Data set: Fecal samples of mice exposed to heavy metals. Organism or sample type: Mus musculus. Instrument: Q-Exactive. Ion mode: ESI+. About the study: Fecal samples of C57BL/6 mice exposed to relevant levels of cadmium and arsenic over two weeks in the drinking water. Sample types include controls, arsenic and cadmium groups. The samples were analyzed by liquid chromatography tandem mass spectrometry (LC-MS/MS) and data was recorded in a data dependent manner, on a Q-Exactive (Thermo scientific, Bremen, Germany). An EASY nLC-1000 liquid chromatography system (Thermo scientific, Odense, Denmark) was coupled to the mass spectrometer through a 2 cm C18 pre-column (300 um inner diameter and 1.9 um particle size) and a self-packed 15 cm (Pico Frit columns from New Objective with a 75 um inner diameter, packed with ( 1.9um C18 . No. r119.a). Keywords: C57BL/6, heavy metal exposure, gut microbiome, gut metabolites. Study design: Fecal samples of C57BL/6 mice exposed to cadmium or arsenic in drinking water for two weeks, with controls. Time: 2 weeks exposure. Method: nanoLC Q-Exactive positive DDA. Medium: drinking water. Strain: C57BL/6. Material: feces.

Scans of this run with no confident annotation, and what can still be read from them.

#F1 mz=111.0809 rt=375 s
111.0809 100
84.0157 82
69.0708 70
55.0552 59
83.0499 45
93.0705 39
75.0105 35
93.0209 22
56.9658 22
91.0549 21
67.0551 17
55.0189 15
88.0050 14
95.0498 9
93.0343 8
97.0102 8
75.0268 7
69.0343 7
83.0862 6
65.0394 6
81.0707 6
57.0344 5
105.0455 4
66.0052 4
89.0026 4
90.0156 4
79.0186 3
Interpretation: C7H11O+; most likely C7H10O as [M+H]+. No structure assigned. (p = 0.80).
Fragment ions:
55.0189 C3H3O+ loss of C4H8
55.0552 C4H7+ loss of C3H4O
57.0344 C3H5O+ loss of C4H6
65.0394 C5H5+ loss of C2H6O
67.0551 C5H7+ loss of C2H4O
69.0343 C4H5O+ loss of C3H6
69.0708 C5H9+ loss of C2H2O
81.0707 C6H9+ loss of CH2O
83.0499 C5H7O+ loss of C2H4
83.0862 C6H11+ loss of CO
93.0705 C7H9+ loss of H2O
95.0498 C6H7O+ loss of CH4
111.0809 C7H11O+ (precursor)

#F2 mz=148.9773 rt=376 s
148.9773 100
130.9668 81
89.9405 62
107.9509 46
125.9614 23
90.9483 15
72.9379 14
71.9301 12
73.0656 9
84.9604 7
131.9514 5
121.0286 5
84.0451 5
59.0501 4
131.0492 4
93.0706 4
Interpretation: Reads as iron adduct ion (FeC2H7NO3+). (p = 0.97)

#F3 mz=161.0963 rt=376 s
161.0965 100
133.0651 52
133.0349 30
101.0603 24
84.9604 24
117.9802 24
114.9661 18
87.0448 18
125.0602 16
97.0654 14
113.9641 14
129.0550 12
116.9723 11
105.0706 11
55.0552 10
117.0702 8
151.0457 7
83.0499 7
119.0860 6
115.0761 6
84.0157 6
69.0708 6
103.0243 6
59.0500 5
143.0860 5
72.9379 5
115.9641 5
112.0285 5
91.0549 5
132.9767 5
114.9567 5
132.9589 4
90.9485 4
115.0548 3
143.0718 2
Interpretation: Ion formula C11H13O+; adduct and structure open.
